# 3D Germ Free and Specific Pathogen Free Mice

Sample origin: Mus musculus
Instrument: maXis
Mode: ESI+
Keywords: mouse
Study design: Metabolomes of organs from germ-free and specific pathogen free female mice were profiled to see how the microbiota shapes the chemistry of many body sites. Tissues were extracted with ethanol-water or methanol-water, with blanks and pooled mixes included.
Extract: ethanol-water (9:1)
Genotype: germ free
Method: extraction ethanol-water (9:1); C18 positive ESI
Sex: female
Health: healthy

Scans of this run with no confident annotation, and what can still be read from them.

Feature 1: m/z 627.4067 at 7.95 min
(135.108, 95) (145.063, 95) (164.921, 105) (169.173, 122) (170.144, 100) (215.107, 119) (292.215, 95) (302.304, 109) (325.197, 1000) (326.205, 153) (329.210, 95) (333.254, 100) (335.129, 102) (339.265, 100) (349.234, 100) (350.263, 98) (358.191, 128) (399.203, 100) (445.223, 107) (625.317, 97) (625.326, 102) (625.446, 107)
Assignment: No confident formula. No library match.

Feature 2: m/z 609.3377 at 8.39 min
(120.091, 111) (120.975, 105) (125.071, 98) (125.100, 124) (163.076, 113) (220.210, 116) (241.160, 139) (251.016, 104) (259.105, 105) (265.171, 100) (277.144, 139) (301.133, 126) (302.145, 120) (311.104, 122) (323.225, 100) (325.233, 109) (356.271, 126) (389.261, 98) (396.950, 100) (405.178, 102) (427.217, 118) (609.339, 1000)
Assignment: Ion formula probably C34H50NaO8+. Another ion of the same compound would help confirm this.

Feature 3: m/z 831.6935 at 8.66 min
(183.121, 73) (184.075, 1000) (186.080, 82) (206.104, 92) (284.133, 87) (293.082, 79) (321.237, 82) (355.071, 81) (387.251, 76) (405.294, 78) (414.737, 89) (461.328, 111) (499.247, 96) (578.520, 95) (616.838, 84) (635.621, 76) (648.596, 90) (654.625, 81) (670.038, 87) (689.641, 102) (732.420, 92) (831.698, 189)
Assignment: Tentatively the lipid SM 42:0;O4 (C47H97N2O8P, [M+H-H2O]+). Confidence 0.58.
Annotated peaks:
- 184.075: C12H10NO+
- 831.698: precursor
